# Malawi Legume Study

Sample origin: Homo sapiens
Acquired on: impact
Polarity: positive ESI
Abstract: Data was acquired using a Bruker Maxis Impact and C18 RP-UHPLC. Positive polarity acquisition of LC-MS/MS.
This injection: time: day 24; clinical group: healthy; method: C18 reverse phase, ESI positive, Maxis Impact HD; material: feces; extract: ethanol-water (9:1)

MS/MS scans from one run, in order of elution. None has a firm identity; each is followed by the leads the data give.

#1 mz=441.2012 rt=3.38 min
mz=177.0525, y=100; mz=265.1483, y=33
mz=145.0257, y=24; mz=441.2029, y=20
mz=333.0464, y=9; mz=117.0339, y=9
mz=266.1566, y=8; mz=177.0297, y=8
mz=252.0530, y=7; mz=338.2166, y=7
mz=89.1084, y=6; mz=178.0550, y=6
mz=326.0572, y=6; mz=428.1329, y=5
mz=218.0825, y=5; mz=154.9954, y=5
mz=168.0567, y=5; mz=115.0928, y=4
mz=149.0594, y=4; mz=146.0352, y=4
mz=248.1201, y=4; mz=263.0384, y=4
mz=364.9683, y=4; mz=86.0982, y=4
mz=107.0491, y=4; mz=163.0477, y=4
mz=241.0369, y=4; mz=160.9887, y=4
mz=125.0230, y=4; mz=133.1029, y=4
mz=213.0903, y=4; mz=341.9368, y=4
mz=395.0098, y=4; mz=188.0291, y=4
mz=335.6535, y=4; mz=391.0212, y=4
Best ion formula, uncertain: C24H29N2O6+. A better scan would help confirm this. Some main peaks are unassigned, so the spectrum may be mixed.

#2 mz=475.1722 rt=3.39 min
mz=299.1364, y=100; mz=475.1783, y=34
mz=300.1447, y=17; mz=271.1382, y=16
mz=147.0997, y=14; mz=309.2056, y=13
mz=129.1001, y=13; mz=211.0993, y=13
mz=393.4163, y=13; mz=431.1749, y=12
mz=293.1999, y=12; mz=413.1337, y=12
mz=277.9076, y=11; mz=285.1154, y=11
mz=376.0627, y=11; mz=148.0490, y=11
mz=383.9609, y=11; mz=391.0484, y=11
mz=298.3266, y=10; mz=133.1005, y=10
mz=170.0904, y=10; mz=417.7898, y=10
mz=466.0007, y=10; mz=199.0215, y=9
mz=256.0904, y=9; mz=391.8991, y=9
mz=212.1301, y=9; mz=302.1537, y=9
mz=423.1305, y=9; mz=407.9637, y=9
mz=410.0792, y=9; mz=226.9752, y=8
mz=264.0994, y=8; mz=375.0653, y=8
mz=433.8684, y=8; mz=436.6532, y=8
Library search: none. No confident formula.

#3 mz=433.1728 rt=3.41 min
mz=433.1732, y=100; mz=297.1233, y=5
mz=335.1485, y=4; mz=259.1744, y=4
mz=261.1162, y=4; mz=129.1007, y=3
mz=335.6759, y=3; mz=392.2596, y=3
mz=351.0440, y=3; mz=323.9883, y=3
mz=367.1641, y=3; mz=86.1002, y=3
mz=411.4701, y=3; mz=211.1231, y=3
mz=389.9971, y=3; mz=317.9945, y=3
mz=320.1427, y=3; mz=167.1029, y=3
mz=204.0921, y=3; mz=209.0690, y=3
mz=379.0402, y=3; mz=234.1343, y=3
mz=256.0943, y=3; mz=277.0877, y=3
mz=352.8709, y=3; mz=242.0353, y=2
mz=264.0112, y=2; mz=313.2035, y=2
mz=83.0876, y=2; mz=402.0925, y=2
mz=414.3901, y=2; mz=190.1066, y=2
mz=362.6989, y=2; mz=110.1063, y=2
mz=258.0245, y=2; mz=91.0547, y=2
Composition C23H26N2NaO5+; not identified further. Another ion of the same compound would help confirm this.

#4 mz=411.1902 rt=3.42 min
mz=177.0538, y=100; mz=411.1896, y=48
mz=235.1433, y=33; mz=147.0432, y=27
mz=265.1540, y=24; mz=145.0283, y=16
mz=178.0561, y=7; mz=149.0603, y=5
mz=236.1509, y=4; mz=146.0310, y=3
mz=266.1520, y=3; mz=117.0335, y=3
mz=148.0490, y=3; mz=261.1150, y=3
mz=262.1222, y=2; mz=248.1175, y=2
[M+H]+ of C23H26N2O5; best candidate, uncertain: COc1cc(C=CC(=O)NCCCCNC(=O)C=Cc2ccc(O)cc2)ccc1O.
Candidates for C23H26N2O5 [M+H]+, with the chance of each: COc1cc(C=CC(=O)NCCCCNC(=O)C=Cc2ccc(O)cc2)ccc1O 0.69 | Coumaroyl feruloylputrescine, COc1cc(C=CC(=O)N(CCCCN)C(=O)C=Cc2ccc(O)cc2)ccc1O 0.04 | something else 0.27

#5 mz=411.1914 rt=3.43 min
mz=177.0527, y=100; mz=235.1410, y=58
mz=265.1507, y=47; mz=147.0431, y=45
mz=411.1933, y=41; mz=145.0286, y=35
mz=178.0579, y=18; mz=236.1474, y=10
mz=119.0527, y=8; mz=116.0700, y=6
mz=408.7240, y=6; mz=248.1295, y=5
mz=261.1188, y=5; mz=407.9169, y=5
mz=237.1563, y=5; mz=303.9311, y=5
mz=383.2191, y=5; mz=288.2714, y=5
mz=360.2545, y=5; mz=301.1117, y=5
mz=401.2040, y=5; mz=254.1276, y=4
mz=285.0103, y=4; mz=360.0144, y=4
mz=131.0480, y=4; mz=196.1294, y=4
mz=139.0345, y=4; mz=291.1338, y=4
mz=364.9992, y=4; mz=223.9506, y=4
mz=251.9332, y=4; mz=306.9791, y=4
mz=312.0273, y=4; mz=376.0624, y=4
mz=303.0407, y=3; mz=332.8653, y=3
Composition C23H27N2O5+; not identified further. A better scan would help confirm this.

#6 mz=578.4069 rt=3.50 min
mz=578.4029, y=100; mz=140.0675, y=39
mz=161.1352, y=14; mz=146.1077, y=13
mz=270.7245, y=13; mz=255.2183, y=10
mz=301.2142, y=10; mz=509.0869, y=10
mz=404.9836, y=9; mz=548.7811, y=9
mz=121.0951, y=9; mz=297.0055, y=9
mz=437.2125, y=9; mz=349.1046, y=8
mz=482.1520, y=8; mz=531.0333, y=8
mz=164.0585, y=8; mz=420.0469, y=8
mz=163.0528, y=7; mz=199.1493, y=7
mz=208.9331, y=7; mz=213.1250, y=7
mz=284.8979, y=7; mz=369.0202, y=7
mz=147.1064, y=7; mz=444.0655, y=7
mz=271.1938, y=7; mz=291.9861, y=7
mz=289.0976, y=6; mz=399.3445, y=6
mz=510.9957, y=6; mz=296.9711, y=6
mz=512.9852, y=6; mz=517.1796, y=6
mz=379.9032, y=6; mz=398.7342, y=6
Best ion formula, uncertain: C33H56NO7+. A better scan would help confirm this.

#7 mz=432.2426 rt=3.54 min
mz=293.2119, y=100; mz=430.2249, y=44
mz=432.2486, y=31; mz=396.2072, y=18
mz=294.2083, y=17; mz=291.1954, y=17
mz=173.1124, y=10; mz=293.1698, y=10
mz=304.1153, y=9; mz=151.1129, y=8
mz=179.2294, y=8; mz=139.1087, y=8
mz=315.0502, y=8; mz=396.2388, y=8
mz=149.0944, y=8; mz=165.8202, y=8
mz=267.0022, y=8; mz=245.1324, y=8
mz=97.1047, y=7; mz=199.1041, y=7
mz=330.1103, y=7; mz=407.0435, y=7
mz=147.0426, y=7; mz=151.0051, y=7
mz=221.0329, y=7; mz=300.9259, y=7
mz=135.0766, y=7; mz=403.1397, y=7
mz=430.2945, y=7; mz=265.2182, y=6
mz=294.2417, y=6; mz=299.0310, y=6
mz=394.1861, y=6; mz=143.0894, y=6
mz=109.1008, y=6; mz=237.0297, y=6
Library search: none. No confident formula. By mass alone: 151.1129 C10H15O+, 109.1008 C8H13+.

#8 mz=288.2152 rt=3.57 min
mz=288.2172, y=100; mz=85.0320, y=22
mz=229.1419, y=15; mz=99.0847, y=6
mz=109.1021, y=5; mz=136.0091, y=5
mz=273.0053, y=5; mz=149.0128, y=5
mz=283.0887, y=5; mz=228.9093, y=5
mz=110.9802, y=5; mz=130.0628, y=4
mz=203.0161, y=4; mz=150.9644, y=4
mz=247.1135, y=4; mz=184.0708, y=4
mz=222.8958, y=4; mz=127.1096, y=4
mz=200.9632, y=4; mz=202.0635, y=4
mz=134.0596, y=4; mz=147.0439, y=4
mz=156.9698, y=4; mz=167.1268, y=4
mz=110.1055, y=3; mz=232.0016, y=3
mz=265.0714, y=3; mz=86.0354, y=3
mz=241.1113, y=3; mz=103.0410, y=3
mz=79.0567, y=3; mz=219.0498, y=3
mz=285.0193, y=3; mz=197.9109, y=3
Best ion formula, uncertain: C15H30NO4+.

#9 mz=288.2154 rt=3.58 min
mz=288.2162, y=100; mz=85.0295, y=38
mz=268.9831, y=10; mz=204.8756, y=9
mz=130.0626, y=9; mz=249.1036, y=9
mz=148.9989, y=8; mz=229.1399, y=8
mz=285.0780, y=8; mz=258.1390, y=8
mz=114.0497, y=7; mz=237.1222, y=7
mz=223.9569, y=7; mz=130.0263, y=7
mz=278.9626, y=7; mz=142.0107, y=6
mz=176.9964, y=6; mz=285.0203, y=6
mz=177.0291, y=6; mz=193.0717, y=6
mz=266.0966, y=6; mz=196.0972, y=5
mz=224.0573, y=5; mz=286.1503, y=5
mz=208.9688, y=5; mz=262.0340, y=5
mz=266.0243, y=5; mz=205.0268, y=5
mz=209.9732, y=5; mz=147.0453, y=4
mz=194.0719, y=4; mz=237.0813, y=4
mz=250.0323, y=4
Best ion formula, uncertain: C15H30NO4+.

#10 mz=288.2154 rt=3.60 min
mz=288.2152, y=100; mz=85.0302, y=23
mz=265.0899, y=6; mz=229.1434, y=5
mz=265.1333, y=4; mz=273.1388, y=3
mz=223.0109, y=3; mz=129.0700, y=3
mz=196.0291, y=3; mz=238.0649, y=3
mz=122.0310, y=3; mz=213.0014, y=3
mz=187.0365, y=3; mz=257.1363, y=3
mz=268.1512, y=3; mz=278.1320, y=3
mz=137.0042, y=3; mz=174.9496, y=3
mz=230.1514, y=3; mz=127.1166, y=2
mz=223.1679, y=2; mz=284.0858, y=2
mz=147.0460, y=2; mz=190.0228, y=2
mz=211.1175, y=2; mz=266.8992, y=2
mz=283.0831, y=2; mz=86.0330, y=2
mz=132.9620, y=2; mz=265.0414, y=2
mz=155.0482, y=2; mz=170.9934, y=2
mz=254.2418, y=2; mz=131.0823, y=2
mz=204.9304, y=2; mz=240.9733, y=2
Composition C15H30NO4+; not identified further.

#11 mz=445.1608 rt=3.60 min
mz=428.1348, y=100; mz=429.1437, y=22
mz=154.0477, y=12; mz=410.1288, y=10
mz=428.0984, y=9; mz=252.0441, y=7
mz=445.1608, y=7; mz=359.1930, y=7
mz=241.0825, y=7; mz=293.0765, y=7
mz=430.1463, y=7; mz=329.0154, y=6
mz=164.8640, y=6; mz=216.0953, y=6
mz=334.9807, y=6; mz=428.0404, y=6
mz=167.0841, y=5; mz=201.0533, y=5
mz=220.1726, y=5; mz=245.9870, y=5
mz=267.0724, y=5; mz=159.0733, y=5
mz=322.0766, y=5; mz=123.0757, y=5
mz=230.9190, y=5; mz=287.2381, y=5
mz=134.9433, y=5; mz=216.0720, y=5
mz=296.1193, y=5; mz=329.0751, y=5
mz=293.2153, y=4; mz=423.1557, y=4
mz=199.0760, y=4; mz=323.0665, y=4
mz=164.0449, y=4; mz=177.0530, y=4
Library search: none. Formula candidates: C19H29N2O8S+ (score 0.29, explains 71%). Losses from the precursor: NH3 to 428.1348.

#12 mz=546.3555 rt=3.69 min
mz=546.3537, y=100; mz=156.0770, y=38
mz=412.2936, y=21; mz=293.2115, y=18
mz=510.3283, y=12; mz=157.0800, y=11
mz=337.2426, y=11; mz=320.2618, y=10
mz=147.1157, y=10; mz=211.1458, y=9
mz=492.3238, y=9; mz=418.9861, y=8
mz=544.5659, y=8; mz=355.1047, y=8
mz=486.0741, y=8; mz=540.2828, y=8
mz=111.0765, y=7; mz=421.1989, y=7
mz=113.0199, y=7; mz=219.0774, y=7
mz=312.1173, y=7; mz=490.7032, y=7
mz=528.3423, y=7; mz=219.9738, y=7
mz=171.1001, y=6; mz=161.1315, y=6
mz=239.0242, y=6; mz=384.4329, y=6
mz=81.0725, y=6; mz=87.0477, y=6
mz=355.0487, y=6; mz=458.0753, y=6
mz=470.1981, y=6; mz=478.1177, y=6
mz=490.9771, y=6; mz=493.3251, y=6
Best ion formula, uncertain: C30H48N3O6+. A better scan would help confirm this.

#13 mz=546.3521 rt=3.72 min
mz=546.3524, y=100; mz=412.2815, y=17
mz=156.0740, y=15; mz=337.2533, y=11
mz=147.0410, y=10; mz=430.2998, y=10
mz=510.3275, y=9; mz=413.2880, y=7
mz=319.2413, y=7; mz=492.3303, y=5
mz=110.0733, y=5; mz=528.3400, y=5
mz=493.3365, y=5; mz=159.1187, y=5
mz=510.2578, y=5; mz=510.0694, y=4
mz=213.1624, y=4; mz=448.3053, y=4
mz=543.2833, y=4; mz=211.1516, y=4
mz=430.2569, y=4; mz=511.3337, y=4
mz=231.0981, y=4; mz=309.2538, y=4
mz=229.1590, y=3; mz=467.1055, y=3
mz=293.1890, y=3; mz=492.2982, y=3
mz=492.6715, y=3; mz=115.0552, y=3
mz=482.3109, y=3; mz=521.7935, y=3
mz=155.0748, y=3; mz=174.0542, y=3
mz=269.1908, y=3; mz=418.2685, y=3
[M+H]+ of C30H47N3O6; a weak lead is His-CA, CC(CCC(=O)NC(Cc1cnc[nH]1)C(=O)O)C1CCC2C3C(O)CC4CC(O)CCC4(C)C3CC(O)C12C or something close to it.
Candidates for C30H47N3O6 [M+H]+, with the chance of each: His-CA, CC(CCC(=O)NC(Cc1cnc[nH]1)C(=O)O)C1CCC2C3C(O)CC4CC(O)CCC4(C)C3CC(O)C12C 0.21 | CC(CCC(=O)c1ncc(CC(N)C(=O)O)[nH]1)C1CCC2C3C(O)CC4CC(O)CCC4(C)C3CC(O)C12C 0.10 | something else 0.69

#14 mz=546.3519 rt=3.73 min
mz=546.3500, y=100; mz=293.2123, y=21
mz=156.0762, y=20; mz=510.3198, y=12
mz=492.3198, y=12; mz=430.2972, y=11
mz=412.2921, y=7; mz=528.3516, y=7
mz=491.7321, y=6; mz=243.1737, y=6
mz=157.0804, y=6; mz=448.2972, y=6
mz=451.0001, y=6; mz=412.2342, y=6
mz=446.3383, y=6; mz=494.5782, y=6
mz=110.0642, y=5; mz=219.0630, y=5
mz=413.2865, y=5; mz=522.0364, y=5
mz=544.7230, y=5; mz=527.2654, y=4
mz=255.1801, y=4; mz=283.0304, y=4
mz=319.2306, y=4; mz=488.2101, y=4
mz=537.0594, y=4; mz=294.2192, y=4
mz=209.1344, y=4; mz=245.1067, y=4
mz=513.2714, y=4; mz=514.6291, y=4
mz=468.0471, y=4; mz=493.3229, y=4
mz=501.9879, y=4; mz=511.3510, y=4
Composition C30H48N3O6+; not identified further. A better scan would help confirm this.

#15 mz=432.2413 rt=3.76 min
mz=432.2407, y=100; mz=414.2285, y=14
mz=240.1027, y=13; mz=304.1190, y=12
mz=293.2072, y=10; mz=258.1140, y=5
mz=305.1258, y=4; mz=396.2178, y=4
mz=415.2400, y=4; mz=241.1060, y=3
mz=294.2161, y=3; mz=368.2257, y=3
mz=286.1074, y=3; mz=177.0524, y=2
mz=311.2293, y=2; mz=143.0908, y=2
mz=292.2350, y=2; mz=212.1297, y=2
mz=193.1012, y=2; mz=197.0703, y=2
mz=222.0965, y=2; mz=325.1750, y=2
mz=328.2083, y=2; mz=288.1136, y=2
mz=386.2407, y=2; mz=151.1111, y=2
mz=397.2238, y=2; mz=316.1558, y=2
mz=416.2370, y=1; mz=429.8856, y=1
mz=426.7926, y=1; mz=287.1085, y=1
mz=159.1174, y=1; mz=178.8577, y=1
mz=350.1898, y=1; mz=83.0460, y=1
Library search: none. No confident formula. Losses from the precursor: CH2O2 + H2O to 368.2257. By mass alone: 159.1174 C12H15+.
